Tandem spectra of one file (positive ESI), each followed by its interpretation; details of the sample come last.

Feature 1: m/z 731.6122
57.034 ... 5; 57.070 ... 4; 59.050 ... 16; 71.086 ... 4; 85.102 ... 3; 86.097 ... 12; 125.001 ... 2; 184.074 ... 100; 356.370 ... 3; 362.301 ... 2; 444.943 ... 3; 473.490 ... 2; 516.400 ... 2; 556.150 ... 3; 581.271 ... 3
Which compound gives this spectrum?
By mass alone: 86.097 C5H12N+, 59.050 C3H7O+. Elutes at 9.1 min.

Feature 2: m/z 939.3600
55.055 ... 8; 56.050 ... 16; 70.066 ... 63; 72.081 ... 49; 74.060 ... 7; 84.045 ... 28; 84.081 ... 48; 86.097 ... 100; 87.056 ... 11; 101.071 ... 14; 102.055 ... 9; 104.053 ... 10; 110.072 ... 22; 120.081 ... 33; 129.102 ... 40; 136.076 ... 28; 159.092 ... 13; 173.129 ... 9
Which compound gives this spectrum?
By mass alone: 173.129 C8H17N2O2+, 159.092 C10H11N2+, 136.076 C8H10NO+, 120.081 C8H10N+, 110.072 C5H8N3+, 102.055 C4H8NO2+, 101.071 C4H9N2O+, 87.056 C3H7N2O+, 86.097 C5H12N+, 84.081 C5H10N+, 84.045 C4H6NO+, 74.060 C3H8NO+, 72.081 C4H10N+, 70.066 C4H8N+, 56.050 C3H6N+, 55.055 C4H7+. Often a marker: 136.076 (tyrosine immonium), 120.081 (phenylalanine immonium), 110.072 (histidine immonium); isomers are possible. Elutes at 4.9 min.

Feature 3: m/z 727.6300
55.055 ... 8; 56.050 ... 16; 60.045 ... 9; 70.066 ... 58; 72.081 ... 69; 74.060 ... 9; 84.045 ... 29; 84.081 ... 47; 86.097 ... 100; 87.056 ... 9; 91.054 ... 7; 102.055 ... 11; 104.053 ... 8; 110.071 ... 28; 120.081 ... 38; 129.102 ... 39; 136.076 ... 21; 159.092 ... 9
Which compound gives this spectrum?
By mass alone: 159.092 C10H11N2+, 136.076 C8H10NO+, 120.081 C8H10N+, 110.071 C5H8N3+, 102.055 C4H8NO2+, 91.054 C7H7+, 87.056 C3H7N2O+, 86.097 C5H12N+, 84.081 C5H10N+, 84.045 C4H6NO+, 74.060 C3H8NO+, 72.081 C4H10N+, 70.066 C4H8N+, 60.045 C2H6NO+, 56.050 C3H6N+, 55.055 C4H7+. Often a marker: 136.076 (tyrosine immonium), 120.081 (phenylalanine immonium), 110.071 (histidine immonium); isomers are possible. Elutes at 4.7 min.

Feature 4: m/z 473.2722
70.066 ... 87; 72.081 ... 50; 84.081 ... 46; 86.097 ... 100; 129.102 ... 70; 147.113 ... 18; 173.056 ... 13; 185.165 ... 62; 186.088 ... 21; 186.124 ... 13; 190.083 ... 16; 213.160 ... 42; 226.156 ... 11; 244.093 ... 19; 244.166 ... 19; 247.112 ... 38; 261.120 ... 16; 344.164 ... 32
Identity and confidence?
Best ion formula, uncertain: C20H37N6O7+. Elutes at 0.4 min.
Fragment ions: 261.120: C9H17N4O5+; 244.166: C11H22N3O3+; 244.093: C9H14N3O5+; 226.156: C11H20N3O2+; 213.160: C11H21N2O2+; 190.083: C6H12N3O4+; 186.124: C8H16N3O2+; 186.088: C7H12N3O3+; 185.165: C10H21N2O+; 173.056: C6H9N2O4+; 147.113: C6H15N2O2+; 86.097: C5H12N+; 84.081: C5H10N+; 72.081: C4H10N+; 70.066: C4H8N+

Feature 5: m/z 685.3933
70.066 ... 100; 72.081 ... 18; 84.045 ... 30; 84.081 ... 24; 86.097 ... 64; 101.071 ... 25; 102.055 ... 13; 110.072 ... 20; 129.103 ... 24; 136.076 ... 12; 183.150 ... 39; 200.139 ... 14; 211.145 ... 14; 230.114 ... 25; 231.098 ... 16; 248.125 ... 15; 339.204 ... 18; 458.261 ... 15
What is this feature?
By mass alone: 136.076 C8H10NO+, 110.072 C5H8N3+, 102.055 C4H8NO2+, 101.071 C4H9N2O+, 86.097 C5H12N+, 84.081 C5H10N+, 84.045 C4H6NO+, 72.081 C4H10N+, 70.066 C4H8N+. Often a marker: 110.072 (histidine immonium), 86.097 (leucine or isoleucine immonium), 84.081 (lysine or pipecolate immonium); isomers are possible. Elutes at 2.8 min.

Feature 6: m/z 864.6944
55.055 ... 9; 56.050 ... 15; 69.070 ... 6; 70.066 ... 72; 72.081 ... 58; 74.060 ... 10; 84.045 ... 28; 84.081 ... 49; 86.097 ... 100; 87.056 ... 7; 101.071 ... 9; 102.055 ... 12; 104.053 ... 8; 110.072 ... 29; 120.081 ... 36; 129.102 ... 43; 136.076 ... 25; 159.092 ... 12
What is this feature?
By mass alone: 159.092 C10H11N2+, 136.076 C8H10NO+, 120.081 C8H10N+, 110.072 C5H8N3+, 102.055 C4H8NO2+, 101.071 C4H9N2O+, 87.056 C3H7N2O+, 86.097 C5H12N+, 84.081 C5H10N+, 84.045 C4H6NO+, 74.060 C3H8NO+, 72.081 C4H10N+, 70.066 C4H8N+, 69.070 C5H9+, 56.050 C3H6N+, 55.055 C4H7+. Often a marker: 136.076 (tyrosine immonium), 120.081 (phenylalanine immonium), 110.072 (histidine immonium); isomers are possible. Elutes at 4.6 min.

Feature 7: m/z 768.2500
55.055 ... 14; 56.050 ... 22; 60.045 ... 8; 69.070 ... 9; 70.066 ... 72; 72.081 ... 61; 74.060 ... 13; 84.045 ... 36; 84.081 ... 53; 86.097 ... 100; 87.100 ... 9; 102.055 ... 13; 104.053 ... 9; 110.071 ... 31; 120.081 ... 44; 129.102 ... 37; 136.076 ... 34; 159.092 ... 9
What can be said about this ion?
By mass alone: 159.092 C10H11N2+, 136.076 C8H10NO+, 120.081 C8H10N+, 110.071 C5H8N3+, 102.055 C4H8NO2+, 86.097 C5H12N+, 84.081 C5H10N+, 84.045 C4H6NO+, 74.060 C3H8NO+, 72.081 C4H10N+, 70.066 C4H8N+, 69.070 C5H9+, 60.045 C2H6NO+, 56.050 C3H6N+, 55.055 C4H7+. Often a marker: 136.076 (tyrosine immonium), 120.081 (phenylalanine immonium), 110.071 (histidine immonium); isomers are possible. Elutes at 5.2 min.

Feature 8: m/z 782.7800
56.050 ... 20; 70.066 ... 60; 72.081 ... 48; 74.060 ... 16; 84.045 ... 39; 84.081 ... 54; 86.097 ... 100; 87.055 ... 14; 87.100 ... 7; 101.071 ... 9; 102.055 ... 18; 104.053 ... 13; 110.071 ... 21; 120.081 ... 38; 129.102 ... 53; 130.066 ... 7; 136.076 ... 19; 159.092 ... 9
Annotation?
By mass alone: 159.092 C10H11N2+, 136.076 C8H10NO+, 130.066 C9H8N+, 120.081 C8H10N+, 110.071 C5H8N3+, 102.055 C4H8NO2+, 101.071 C4H9N2O+, 87.055 C3H7N2O+, 86.097 C5H12N+, 84.081 C5H10N+, 84.045 C4H6NO+, 74.060 C3H8NO+, 72.081 C4H10N+, 70.066 C4H8N+, 56.050 C3H6N+. Often a marker: 136.076 (tyrosine immonium), 120.081 (phenylalanine immonium), 110.071 (histidine immonium); isomers are possible. Elutes at 4.0 min.

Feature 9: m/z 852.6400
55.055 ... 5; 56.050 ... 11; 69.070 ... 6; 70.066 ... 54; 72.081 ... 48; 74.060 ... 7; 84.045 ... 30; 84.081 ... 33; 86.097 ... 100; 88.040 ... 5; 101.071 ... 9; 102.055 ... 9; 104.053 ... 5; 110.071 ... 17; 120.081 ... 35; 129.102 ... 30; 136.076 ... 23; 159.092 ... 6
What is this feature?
By mass alone: 159.092 C10H11N2+, 136.076 C8H10NO+, 120.081 C8H10N+, 110.071 C5H8N3+, 102.055 C4H8NO2+, 101.071 C4H9N2O+, 88.040 C3H6NO2+, 86.097 C5H12N+, 84.081 C5H10N+, 84.045 C4H6NO+, 74.060 C3H8NO+, 72.081 C4H10N+, 70.066 C4H8N+, 69.070 C5H9+, 56.050 C3H6N+, 55.055 C4H7+. Often a marker: 136.076 (tyrosine immonium), 120.081 (phenylalanine immonium), 110.071 (histidine immonium); isomers are possible. Elutes at 5.0 min.

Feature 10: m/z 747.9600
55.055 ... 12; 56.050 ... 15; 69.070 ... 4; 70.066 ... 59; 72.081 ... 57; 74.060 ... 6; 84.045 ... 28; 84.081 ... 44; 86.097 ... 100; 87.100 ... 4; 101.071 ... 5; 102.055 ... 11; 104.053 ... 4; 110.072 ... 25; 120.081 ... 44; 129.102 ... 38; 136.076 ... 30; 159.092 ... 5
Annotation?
By mass alone: 159.092 C10H11N2+, 136.076 C8H10NO+, 120.081 C8H10N+, 110.072 C5H8N3+, 102.055 C4H8NO2+, 101.071 C4H9N2O+, 86.097 C5H12N+, 84.081 C5H10N+, 84.045 C4H6NO+, 74.060 C3H8NO+, 72.081 C4H10N+, 70.066 C4H8N+, 56.050 C3H6N+, 55.055 C4H7+. Often a marker: 136.076 (tyrosine immonium), 120.081 (phenylalanine immonium), 110.072 (histidine immonium); isomers are possible. Elutes at 5.2 min.

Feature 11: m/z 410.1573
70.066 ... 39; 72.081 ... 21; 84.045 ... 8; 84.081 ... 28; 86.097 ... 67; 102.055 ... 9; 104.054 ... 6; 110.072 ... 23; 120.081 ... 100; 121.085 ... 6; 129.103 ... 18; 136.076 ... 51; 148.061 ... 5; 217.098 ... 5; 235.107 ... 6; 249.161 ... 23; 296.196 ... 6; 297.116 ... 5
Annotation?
[M+H]+ of C18H23N3O8; a weak lead is Phe-Asp-Glu, NC(Cc1ccccc1)C(=O)NC(CC(=O)O)C(=O)NC(CCC(=O)O)C(=O)O or something close to it. Elutes at 0.8 min.
Fragment ions: 249.161: C14H21N2O2+; 235.107: C12H15N2O3+; 217.098: C12H13N2O2+; 148.061: C5H10NO4+; 136.076: C8H10NO+; 120.081: C8H10N+; 110.072: C5H8N3+; 102.055: C4H8NO2+; 86.097: C5H12N+; 84.081: C5H10N+; 84.045: C4H6NO+; 72.081: C4H10N+; 70.066: C4H8N+
Structure candidates for C18H23N3O8 [M+H]+, most likely first: Phe-Asp-Glu, NC(Cc1ccccc1)C(=O)NC(CC(=O)O)C(=O)NC(CCC(=O)O)C(=O)O (0.15); other (0.85)

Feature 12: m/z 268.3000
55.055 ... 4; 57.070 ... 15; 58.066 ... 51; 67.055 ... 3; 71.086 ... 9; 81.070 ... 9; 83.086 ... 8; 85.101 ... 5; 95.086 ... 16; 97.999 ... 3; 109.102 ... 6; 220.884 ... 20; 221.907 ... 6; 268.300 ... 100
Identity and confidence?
Best ion formula, uncertain: C18H38N+. Elutes at 7.3 min.
Fragment ions: 268.300: C18H38N+ (precursor); 109.102: C8H13+; 95.086: C7H11+; 85.101: C6H13+; 83.086: C6H11+; 81.070: C6H9+; 71.086: C5H11+; 67.055: C5H7+; 58.066: C3H8N+; 57.070: C4H9+; 55.055: C4H7+

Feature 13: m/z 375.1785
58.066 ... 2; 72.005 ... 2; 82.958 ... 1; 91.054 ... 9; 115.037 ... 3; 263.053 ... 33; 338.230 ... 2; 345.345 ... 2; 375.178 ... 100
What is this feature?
Best ion formula, uncertain: C19H28NaO6+. Elutes at 5.7 min.
Fragment ions: 375.178: C19H28NaO6+ (precursor); 263.053: C11H12NaO6+; 115.037: C3H8NaO3+; 91.054: C7H7+

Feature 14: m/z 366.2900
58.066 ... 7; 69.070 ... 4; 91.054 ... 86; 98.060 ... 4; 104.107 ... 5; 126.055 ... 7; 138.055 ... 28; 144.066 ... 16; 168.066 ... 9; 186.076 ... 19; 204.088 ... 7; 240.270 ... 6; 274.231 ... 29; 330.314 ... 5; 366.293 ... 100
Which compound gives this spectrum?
By mass alone: 144.066 C6H10NO3+, 138.055 C7H8NO2+, 126.055 C6H8NO2+, 104.107 C5H14NO+, 91.054 C7H7+, 58.066 C3H8N+. Often a marker: 91.054 (benzyl or tropylium); isomers are possible. Elutes at 6.6 min.

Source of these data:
Organism: Mus musculus
Instrument: Q Exactive
Study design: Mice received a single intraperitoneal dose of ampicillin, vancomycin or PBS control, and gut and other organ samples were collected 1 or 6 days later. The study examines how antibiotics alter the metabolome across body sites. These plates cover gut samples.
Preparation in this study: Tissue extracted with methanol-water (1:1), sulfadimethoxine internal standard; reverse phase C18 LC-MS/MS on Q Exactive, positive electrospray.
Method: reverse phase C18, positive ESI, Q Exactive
Extract: methanol-water (1:1)
Title: ABX 3D Mouse Plates 1-16
